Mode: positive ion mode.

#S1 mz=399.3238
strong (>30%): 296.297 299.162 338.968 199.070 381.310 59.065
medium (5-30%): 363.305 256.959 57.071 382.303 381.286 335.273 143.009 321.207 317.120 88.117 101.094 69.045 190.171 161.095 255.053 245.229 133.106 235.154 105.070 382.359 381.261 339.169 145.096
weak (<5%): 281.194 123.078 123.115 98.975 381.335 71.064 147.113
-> By mass alone: 145.096 C6H13N2O2+, 105.070 C8H9+, 69.045 C3H5N2+. Formula: undetermined. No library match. tR 1.6 min.

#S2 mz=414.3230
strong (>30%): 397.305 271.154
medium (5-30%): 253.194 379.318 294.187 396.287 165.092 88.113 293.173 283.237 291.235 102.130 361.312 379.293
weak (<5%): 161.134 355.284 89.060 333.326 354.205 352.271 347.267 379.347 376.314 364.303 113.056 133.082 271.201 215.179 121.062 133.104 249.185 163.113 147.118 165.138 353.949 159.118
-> Best ion formula, uncertain: C23H44NO5+. A better scan would help confirm this. tR 1.6 min.

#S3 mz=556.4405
strong (>30%): 556.440 [C28H62NO9+ (precursor)]
medium (5-30%): 539.415 [C28H59O9+ loss of NH3] 415.282 498.349 371.227 [C16H35O9+ loss of C12H27N]
weak (<5%): 133.084 89.060 [C4H9O2+] 177.112 [C8H17O4+] 278.267 261.240 497.337 327.198 498.285 221.133 [C17H17+] 301.143 257.247 [C16H33O2+] 184.072 265.156 301.274 [C18H37O3+] 104.110 169.189 309.184
-> Likely Octaethylene glycol monododecyl ether, CCCCCCCCCCCCOCCOCCOCCOCCOCCOCCOCCOCCO or a close isomer (C28H58O9, [M+NH4]+). Likely class: Organooxygen compounds. Estimated probability 0.72. tR 1.6 min.
Candidates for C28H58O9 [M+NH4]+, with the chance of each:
  Octaethylene glycol monododecyl ether, CCCCCCCCCCCCOCCOCCOCCOCCOCCOCCOCCOCCO: 72%
  not listed: 28%

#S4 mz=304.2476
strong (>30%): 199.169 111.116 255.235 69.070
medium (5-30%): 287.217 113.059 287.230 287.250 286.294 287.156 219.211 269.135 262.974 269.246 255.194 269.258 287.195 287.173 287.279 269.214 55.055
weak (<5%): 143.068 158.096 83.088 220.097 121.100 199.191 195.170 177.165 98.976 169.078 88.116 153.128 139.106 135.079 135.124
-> By mass alone: 111.116 C8H15+, 69.070 C5H9+, 55.055 C4H7+. Formula: undetermined. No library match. tR 1.6 min.

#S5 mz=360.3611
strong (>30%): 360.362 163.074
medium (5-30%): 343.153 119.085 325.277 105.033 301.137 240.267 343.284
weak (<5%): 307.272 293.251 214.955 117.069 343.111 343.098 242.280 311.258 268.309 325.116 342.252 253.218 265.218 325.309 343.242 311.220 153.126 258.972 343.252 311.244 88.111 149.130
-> Best ion formula, uncertain: C25H46N+. A better scan would help confirm this. Much of the strong signal is not assigned to this ion. tR 1.7 min.

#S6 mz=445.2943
strong (>30%): 301.215 [C20H29O2+ loss of C7H12O3] 445.293 [C27H41O5+ (precursor)]
medium (5-30%): 428.382 319.225 [C20H31O3+ loss of C7H10O2] 185.117 [C10H17O3+] 186.119 149.132 [C11H17+] 316.259
weak (<5%): 205.194 191.108 59.063 297.244 121.101 245.154 255.206 135.116 298.240 201.159 315.261 217.119 215.146 233.153 203.128
-> Best ion formula, uncertain: C27H41O5+. Estimated probability 0.57. tR 1.7 min.

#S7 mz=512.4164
strong (>30%): 512.414 [C26H58NO8+ (precursor)]
medium (5-30%): 495.390 [C26H55O8+ loss of NH3] 327.200 [C14H31O8+ loss of C12H27N]
weak (<5%): 133.085 [C6H13O3+] 184.074 89.060 [C4H9O2+] 177.112 [C8H17O4+] 257.249 186.076 [C8H12NO4+] 471.307 301.276 452.292 185.078 452.161 221.140 495.250 494.264 494.366 389.328 239.148 407.337 283.172 477.384 301.262 169.189 494.346 71.088 327.284 309.195
-> Tentatively Dodecylheptaglycol, CCCCCCCCCCCCOCCOCCOCCOCCOCCOCCOCCO or a related isomer (C26H54O8, [M+NH4]+). Likely class: Organooxygen compounds. Estimated probability 0.63. tR 1.7 min.
Candidates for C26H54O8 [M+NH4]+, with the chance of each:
  Dodecylheptaglycol, CCCCCCCCCCCCOCCOCCOCCOCCOCCOCCOCCO: 63%
  not listed: 37%

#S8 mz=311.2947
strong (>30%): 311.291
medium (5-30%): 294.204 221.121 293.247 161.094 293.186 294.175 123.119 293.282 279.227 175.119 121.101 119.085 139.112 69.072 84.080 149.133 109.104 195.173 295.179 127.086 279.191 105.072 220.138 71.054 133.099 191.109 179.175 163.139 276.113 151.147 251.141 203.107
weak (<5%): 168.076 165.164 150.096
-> By mass alone: 165.164 C12H21+, 139.112 C9H15O+, 84.080 C5H10N+. Formula: undetermined. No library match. tR 1.7 min.

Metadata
Sample origin: Mus musculus
Study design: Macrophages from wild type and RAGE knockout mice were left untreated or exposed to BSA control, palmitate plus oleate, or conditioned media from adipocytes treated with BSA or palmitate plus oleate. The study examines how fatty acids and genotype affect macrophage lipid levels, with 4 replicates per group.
Sample metadata: genotype: RAGE knockout; method: QTOF positive mode; material: macrophages
Title: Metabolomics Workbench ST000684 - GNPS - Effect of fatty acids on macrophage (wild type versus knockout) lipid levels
